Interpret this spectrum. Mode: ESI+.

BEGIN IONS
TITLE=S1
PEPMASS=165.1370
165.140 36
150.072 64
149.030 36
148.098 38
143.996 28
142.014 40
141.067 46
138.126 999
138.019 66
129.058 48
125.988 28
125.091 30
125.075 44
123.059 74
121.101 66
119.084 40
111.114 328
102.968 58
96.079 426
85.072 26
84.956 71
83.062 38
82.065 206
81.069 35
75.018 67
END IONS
C10H17N2+; most likely C10H16N2 as [M+H]+. No structure assigned. Confidence 0.76. Elutes at 3.3 min.
Ranked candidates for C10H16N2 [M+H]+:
- 0.14 C1=C(C2=NCCCC2)CCCN1
- 0.06 2,5-diisocyano-2,4-dimethylhexane, [C-]#[N+]C(C)C(C)CC(C)(C)[N+]#[C-]
- 0.03 1-isocyano-4-(isocyanomethyl)heptane, [C-]#[N+]CCCC(CCC)C[N+]#[C-]
- 0.03 2,5-diisocyano-2,5-dimethylhexane, [C-]#[N+]C(C)(C)CCC(C)(C)[N+]#[C-]
- 0.74 something else
Peaks:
- m/z 165.140 C10H17N2+ precursor
- m/z 138.126 C9H16N+ (loss of HCN)
- m/z 121.101 C9H13+ (loss of CH4N2)
- m/z 96.079 C6H10N+ (loss of C4H7N)
- m/z 82.065 C5H8N+ (loss of C5H9N)

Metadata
Species named by the depositors: Homo sapiens
Mass spectrometer: maXis
Material: culture supernatant
Medium: brain heart infusion broth
Setting: anaerobic
Strain: Bacteroides sp. 1 1 30
Extract: SPE, 100% methanol elution
Method: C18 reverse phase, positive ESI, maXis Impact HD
Data set: HMP cultures full set
Tags: bacteria, cultures, gut
Accession: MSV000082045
